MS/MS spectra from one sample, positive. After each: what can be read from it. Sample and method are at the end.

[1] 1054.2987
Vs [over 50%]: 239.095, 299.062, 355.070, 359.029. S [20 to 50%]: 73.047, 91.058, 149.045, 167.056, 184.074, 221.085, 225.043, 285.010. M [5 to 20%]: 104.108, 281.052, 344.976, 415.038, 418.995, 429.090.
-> Small ions: 149.045 C5H9O5+, 104.108 C5H14NO+. RT 2.7 min.

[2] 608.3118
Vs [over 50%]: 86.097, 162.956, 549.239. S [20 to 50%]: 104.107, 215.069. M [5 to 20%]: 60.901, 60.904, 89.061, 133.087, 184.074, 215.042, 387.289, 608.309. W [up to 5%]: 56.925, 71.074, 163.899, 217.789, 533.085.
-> Precursor loses C3H9N to 549.239. Assigned ions: 549.239 C27H43KO7P+, 162.956 C2H5KO4P+, 104.107 C5H14NO+, 86.097 C5H12N+. A weak lead: LPC 22:5, C30H52NO7P, [M+K]+. RT 2.7 min.

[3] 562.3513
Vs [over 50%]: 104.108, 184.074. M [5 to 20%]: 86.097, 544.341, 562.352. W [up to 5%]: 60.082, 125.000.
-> Fragment formulas: 544.341 C28H51NO7P+, 184.074 C5H15NO4P+, 104.108 C5H14NO+, 86.097 C5H12N+. Probably PC 20:2, C28H52NO8P, as [M+H]+. RT 2.7 min.

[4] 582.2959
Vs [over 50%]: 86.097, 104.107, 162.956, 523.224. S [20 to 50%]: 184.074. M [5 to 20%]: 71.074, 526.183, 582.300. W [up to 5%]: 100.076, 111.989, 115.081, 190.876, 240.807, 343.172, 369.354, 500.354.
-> Precursor loses C3H9N to 523.224. Peaks explained: 523.224 C25H41KO7P+, 162.956 C2H5KO4P+, 104.107 C5H14NO+, 86.097 C5H12N+. Likely formula C28H50NO7P ([M+K]+, ion C28H50KNO7P+). RT 2.5 min.

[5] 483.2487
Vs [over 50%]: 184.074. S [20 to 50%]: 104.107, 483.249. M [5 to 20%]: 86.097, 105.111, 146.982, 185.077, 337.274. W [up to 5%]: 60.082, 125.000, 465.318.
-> Small ions: 104.107 C5H14NO+, 86.097 C5H12N+. The spectrum may be mixed. RT 2.7 min.

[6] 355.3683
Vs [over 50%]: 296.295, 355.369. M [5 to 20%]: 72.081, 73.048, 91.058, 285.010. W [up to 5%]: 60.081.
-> Precursor loses C3H9N to 296.295. Assigned ions: 296.295 C19H38NO+, 72.081 C4H10N+. Likely formula C22H47N2O ([M]+, ion C22H47N2O+). RT 2.4 min.

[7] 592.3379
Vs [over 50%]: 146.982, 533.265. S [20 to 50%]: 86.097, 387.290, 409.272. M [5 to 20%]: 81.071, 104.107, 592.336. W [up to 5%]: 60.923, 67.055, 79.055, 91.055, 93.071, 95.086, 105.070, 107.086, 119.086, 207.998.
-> Precursor loses C3H9N to 533.265. Main product ions: 533.265 C27H43NaO7P+, 146.982 C2H5NaO4P+, 104.107 C5H14NO+, 93.071 C7H9+, 86.097 C5H12N+, 81.071 C6H9+. Probably LPC 22:5, C30H52NO7P, as [M+Na]+. RT 2.7 min.

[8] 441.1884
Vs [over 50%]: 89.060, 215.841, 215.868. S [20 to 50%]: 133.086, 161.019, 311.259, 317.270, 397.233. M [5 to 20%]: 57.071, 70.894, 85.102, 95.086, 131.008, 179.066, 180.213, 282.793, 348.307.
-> Small ions: 95.086 C7H11+, 89.060 C4H9O2+, 85.102 C6H13+, 57.071 C4H9+. RT 2.5 min.

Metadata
Organism: Danio rerio
MS platform: Thermo Q Exactive HF-X Orbitrap
Material: muscle
Method: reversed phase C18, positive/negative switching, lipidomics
Genotype: wild type
Time: 4 weeks
This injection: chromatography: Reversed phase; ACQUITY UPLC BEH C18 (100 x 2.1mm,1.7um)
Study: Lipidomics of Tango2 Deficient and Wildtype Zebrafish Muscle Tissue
